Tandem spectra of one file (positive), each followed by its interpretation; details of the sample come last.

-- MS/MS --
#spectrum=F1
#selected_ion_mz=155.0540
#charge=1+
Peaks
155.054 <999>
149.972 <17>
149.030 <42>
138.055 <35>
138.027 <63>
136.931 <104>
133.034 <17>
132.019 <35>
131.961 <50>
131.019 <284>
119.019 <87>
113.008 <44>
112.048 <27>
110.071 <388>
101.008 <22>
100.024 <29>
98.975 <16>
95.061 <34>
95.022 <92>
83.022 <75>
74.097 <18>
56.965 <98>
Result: Tentative composition C3H8N4NaO2+. This spectrum alone may not be enough to confirm it. It comes off at 0.3 min.

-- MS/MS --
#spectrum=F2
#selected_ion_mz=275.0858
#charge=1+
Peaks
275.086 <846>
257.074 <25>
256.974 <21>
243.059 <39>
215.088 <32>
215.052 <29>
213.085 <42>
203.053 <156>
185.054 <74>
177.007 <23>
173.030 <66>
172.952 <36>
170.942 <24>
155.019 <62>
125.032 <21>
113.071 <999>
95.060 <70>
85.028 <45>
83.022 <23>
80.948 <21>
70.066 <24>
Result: Low-mass fragments fit 113.071 C5H9N2O+, 95.060 C5H7N2+. Formula candidates: C8H16N2NaO7+, score 0.12. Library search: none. It comes off at 0.3 min.

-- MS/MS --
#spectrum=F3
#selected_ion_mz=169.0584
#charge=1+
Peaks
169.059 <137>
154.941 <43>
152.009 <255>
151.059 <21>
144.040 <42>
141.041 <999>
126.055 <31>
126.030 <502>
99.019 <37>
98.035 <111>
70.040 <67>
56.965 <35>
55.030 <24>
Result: Low-mass fragments fit 98.035 C3H4N3O+. No formula scored well. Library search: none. It comes off at 0.3 min.

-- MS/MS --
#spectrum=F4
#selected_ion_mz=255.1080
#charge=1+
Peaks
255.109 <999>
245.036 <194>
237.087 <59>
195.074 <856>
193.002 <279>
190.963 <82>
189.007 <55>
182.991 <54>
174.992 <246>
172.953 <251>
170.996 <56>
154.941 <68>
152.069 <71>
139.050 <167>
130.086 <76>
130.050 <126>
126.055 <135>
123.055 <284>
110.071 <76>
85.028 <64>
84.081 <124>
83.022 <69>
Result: Low-mass fragments fit 139.050 C6H7N2O2+, 130.086 C6H12NO2+, 130.050 C5H8NO3+, 126.055 C6H8NO2+, 123.055 C6H7N2O+, 110.071 C5H8N3+, 84.081 C5H10N+. No formula scored well. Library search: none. It comes off at 0.4 min.

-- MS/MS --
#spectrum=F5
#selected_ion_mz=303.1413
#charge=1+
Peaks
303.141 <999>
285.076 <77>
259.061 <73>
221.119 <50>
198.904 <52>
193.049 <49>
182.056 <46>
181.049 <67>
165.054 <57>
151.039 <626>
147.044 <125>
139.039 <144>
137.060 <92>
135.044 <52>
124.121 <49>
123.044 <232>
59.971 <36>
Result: Tentative composition C12H24NaO7+. Another ion of the same compound would help confirm this. Estimated probability 0.75. It comes off at 0.8 min.
Peak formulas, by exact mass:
303.141 C12H24NaO7+ (precursor)
165.054 C9H9O3+
151.039 C8H7O3+
147.044 C9H7O2+
139.039 C7H7O3+
137.060 C8H9O2+
135.044 C8H7O2+
123.044 C7H7O2+

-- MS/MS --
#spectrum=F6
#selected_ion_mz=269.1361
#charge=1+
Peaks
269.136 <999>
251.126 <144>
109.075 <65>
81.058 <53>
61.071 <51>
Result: Tentative composition C12H22NaO5+. A better scan would help confirm this. It comes off at 1.5 min.

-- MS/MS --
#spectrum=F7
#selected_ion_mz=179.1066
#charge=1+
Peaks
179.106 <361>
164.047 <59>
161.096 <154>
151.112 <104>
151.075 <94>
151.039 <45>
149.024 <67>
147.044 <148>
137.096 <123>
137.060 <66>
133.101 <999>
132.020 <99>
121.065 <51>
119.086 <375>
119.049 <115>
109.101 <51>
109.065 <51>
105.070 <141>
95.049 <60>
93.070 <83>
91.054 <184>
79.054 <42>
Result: Likely formula C11H14O2 ([M+H]+, ion C11H15O2+). Estimated probability 0.75. It comes off at 2.2 min.
Peak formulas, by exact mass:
179.106 C11H15O2+ (precursor)
161.096 C11H13O+
151.112 C10H15O+
151.075 C9H11O2+
137.096 C9H13O+
137.060 C8H9O2+
133.101 C10H13+
121.065 C8H9O+
119.086 C9H11+
119.049 C8H7O+
109.101 C8H13+
109.065 C7H9O+
105.070 C8H9+
95.049 C6H7O+
93.070 C7H9+
91.054 C7H7+
79.054 C6H7+
Ranked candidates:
Loliolide, CC1(C)CC(O)CC2(C)OC(=O)C=C12 as [M+H-H2O]+: 0.19
4a,7-dimethyl-6,8a-dihydro-5H-chromen-2-one, CC1=CC2OC(=O)C=CC2(C)CC1 as [M+H]+: 0.04
none of these: 0.77

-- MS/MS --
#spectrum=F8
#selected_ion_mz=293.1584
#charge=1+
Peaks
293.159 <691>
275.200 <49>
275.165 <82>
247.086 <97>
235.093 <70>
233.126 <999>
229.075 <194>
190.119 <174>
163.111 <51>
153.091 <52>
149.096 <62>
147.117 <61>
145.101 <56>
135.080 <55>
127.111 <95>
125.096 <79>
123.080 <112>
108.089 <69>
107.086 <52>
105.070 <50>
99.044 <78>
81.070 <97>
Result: Low-mass fragments fit 163.111 C11H15O+, 153.091 C9H13O2+, 149.096 C10H13O+, 147.117 C11H15+, 145.101 C11H13+, 135.080 C9H11O+, 127.111 C8H15O+, 125.096 C8H13O+, 123.080 C8H11O+, 107.086 C8H11+, 105.070 C8H9+, 99.044 C5H7O2+, 81.070 C6H9+. No formula scored well. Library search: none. It comes off at 2.4 min.

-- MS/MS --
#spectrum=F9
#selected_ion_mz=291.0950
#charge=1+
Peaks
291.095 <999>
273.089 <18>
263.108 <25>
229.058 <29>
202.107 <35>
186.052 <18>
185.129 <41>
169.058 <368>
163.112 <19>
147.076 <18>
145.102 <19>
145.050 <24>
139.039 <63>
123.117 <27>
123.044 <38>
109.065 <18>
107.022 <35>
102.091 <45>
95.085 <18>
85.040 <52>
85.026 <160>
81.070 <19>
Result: Likely formula C12H16N2O5 ([M+Na]+, ion C12H16N2NaO5+). Estimated probability 0.84. It comes off at 2.6 min.
Peak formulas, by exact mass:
291.095 C12H16N2NaO5+ (precursor)
229.058 C10H10N2NaO3+
186.052 C9H9NNaO2+
169.058 C5H10N2NaO3+
163.112 C11H15O+
147.076 C5H11N2O3+
145.102 C11H13+
145.050 C6H9O4+
139.039 C7H7O3+
123.117 C9H15+
123.044 C7H7O2+
109.065 C7H9O+
107.022 C3H4N2NaO+
102.091 C5H12NO+
95.085 C7H11+
85.040 C3H5N2O+
85.026 C2H6NaO2+
81.070 C6H9+

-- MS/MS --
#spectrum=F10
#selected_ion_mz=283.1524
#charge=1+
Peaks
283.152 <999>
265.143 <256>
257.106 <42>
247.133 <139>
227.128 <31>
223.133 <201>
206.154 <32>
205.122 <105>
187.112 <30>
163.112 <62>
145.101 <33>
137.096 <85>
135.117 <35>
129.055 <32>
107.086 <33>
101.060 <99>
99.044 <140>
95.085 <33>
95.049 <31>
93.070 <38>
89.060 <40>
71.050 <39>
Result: Neutral losses: H2O to 265.143, C2H4O2 to 223.133. Low-mass fragments fit 163.112 C11H15O+, 145.101 C11H13+, 137.096 C9H13O+, 135.117 C10H15+, 129.055 C6H9O3+, 107.086 C8H11+, 101.060 C5H9O2+, 99.044 C5H7O2+, 95.085 C7H11+, 95.049 C6H7O+, 93.070 C7H9+, 89.060 C4H9O2+, 71.050 C4H7O+. No formula scored well. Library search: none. It comes off at 3.2 min.

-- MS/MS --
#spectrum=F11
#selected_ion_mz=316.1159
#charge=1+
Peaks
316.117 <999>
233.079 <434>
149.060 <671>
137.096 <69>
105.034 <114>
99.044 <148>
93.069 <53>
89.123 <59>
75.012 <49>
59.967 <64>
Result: Tentative composition C15H19NNaO5+. Estimated probability 0.51. It comes off at 3.3 min.
Peak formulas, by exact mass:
316.117 C15H19NNaO5+ (precursor)
233.079 C11H14NaO4+
149.060 C9H9O2+
137.096 C9H13O+
105.034 C7H5O+
99.044 C5H7O2+
93.069 C7H9+

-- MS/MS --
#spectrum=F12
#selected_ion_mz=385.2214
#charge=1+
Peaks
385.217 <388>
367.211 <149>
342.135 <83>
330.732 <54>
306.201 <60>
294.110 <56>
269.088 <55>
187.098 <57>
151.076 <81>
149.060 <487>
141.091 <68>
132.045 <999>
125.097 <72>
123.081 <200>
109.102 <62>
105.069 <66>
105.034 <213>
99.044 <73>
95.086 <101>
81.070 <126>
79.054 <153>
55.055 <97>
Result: Neutral losses: H2O to 367.211. Low-mass fragments fit 151.076 C9H11O2+, 141.091 C8H13O2+, 125.097 C8H13O+, 123.081 C8H11O+, 109.102 C8H13+, 105.069 C8H9+, 99.044 C5H7O2+, 95.086 C7H11+, 81.070 C6H9+, 79.054 C6H7+, 55.055 C4H7+. No formula scored well. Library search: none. It comes off at 3.6 min.

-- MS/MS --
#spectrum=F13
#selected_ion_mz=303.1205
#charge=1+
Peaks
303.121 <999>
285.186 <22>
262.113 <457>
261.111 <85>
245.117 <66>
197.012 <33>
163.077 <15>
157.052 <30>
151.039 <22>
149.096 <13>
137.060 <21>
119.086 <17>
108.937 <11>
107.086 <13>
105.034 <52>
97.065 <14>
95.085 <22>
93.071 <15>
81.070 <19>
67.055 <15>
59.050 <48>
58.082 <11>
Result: Tentative composition C15H20NaO5+. A better scan would help confirm this. It comes off at 3.8 min.

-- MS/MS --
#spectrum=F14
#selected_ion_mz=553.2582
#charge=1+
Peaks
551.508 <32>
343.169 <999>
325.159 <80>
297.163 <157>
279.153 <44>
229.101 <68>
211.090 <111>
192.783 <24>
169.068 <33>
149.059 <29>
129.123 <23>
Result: Formula candidates: C27H41N2O8S+, score 0.19. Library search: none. It comes off at 3.9 min.

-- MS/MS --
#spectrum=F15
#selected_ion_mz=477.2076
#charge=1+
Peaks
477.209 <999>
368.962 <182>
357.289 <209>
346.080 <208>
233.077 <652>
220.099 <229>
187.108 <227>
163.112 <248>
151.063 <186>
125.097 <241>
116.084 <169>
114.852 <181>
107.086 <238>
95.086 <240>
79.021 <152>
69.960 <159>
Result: Low-mass fragments fit 163.112 C11H15O+, 125.097 C8H13O+, 107.086 C8H11+, 95.086 C7H11+. Formula candidates: C20H33N2O11+, score 0.16. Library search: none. It comes off at 4.0 min.

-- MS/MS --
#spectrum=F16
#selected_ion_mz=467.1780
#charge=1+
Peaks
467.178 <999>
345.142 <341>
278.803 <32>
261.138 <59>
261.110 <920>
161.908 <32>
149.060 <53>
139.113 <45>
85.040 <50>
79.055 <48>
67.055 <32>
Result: Low-mass fragments fit 85.040 C3H5N2O+, 79.055 C6H7+. Formula candidates: C21H31N4O4S2+, score 0.11. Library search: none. It comes off at 4.5 min.

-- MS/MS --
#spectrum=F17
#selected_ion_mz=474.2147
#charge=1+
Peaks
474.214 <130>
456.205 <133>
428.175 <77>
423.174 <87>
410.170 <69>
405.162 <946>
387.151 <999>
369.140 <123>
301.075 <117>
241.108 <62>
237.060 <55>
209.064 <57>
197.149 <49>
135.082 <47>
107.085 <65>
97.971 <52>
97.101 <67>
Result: Neutral losses: H2O to 456.205. Low-mass fragments fit 107.085 C8H11+, 97.101 C7H13+. Formula candidates: C22H36NO8S+, score 0.22. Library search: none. It comes off at 5.1 min.

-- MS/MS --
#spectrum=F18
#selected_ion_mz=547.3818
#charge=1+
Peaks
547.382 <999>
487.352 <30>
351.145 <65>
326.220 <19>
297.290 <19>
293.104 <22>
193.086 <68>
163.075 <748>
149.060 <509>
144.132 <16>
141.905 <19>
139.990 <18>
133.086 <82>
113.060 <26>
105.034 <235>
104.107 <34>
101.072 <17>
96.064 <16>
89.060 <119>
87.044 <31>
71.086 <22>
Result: Tentatively CCCCCCCCCCCOCCOCCOCCOCCOCCOCCOCCOCCO or a related isomer (C27H56O9, [M+Na]+). Another ion of the same compound would help confirm this. Estimated probability 0.55. It comes off at 5.4 min.
Peak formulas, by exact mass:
547.382 C27H56NaO9+ (precursor)
193.086 C11H13O3+
163.075 C10H11O2+
149.060 C9H9O2+
133.086 C6H13O3+
105.034 C7H5O+
89.060 C4H9O2+
87.044 C4H7O2+

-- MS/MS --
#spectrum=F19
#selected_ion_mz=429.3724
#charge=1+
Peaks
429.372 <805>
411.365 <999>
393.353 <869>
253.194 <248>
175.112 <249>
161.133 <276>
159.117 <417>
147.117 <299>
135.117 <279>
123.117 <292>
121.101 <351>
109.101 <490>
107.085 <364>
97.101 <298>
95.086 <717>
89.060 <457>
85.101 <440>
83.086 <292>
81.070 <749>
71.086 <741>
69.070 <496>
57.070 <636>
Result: Likely formula C29H48O2 ([M+H]+, ion C29H49O2+). Estimated probability 0.80. It comes off at 5.9 min.
Peak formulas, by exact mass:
429.372 C29H49O2+ (precursor)
393.353 C29H45+
175.112 C12H15O+
161.133 C12H17+
159.117 C12H15+
147.117 C11H15+
135.117 C10H15+
123.117 C9H15+
121.101 C9H13+
109.101 C8H13+
107.085 C8H11+
97.101 C7H13+
95.086 C7H11+
85.101 C6H13+
83.086 C6H11+
81.070 C6H9+
71.086 C5H11+
69.070 C5H9+
57.070 C4H9+
Ranked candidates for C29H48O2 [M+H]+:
CCC(CCC(C)C1CCC2C3C(=O)C=C4CC(O)CCC4(C)C3CCC12C)C(C)C: 0.22
6alpha-hydroxystigmast-4-en-3-one, CCC(CCC(C)C1CCC2C3CC(O)C4=CC(=O)CCC4(C)C3CCC12C)C(C)C: 0.10
CCC(CCC(C)C1CCC2C3C(C=O)=C4CC(O)CCC4(C)C3CCC12C)C(C)C: 0.05
none of these: 0.63

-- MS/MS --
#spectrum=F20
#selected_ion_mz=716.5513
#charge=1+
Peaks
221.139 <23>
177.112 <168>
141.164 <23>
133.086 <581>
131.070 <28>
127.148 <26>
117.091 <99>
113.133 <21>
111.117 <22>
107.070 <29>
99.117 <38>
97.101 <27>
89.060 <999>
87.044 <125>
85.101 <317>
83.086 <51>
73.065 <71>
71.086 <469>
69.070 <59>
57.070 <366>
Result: Tentatively CCCCCCCCCCCCCCOCCOCCOCCOCCOCCOCCOCCOCCOCCOCCOCCO or a related isomer (C36H74O12, [M+NH4]+). Estimated probability 0.56. It comes off at 5.9 min.
Peak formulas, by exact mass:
177.112 C8H17O4+
133.086 C6H13O3+
117.091 C6H13O2+
89.060 C4H9O2+
87.044 C4H7O2+
85.101 C6H13+
83.086 C6H11+
73.065 C4H9O+
71.086 C5H11+
69.070 C5H9+
57.070 C4H9+
Ranked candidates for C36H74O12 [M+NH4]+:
CCCCCCCCCCCCCCOCCOCCOCCOCCOCCOCCOCCOCCOCCOCCOCCO: 0.56
none of these: 0.44

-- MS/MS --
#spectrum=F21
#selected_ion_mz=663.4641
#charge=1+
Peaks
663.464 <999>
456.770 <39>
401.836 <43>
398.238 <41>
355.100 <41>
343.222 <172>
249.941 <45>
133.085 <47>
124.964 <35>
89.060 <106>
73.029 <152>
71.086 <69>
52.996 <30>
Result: Tentative composition C33H68NaO11+. Another ion of the same compound would help confirm this. It comes off at 6.0 min.

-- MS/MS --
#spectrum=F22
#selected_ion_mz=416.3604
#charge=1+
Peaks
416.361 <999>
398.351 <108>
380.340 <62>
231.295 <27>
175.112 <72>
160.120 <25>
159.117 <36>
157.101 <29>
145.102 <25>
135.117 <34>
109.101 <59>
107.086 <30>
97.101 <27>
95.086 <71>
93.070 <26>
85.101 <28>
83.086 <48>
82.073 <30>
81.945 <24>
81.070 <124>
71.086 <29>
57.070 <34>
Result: Likely formula C28H46O2 ([M+H]+, ion C28H47O2+). Likely class: Steroids and steroid derivatives. The selected precursor is its M+1 isotope peak. Estimated probability 0.84. It comes off at 7.3 min.

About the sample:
Organism or sample type: Homo sapiens
Acquired on: Q Exactive
Extract: ethanol-water (1:1)
Treatment: bacteriophage therapy with antibiotics
Time: day 14
Method: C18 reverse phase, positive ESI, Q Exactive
Material: skin swab
Clinical group: Staphylococcus aureus device infection
Dataset: Bacteriophage
Tags: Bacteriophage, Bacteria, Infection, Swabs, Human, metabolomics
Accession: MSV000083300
